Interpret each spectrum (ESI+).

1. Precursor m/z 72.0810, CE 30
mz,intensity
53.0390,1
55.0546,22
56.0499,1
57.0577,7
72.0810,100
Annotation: Ion formula C4H10N+; adduct and structure open. (p = 1.00). RT = 501 s.
Peaks:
  55.0546 C4H7+
  72.0810 precursor

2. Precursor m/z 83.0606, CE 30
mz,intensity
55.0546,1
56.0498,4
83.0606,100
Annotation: C4H7N2+; most likely C4H6N2 as [M+H]+. No structure assigned. Class: Azoles. (p = 0.97). RT = 502 s.
Chance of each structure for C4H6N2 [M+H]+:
  Fomepizole, Cc1cn[nH]c1: 0.16
  4-methylimidazole, Cc1cnc[nH]1: 0.06
  N-methylpyrazole, Cn1cccn1: 0.03
  other: 0.75
Peaks:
  56.0498 C3H6N+
  83.0606 precursor

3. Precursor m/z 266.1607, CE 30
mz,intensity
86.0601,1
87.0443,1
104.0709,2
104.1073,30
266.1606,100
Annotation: C11H24NO6+; most likely C11H24NO6 as [M]+. No structure assigned. (p = 0.74). RT = 502 s.
Chance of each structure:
  C[N+](C)(C)CCOC1OC(CO)C(O)C(O)C1O as [M]+: 0.46
  5-aminopentyl beta-mannopyranoside, NCCCCCOC1OC(CO)C(O)C(O)C1O as [M+H]+: 0.04
  other: 0.50
Peaks:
  86.0601 C4H8NO+
  104.0709 C4H10NO2+
  104.1073 C5H14NO+
  266.1606 precursor

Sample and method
Species: Homo sapiens
Acquired on: Thermo Q Exactive Plus Orbitrap
Material: jejunum lumen supernatant
Time: time point 6
Method: HILIC, positive mode
Sample: factor: Time point 6
Dataset: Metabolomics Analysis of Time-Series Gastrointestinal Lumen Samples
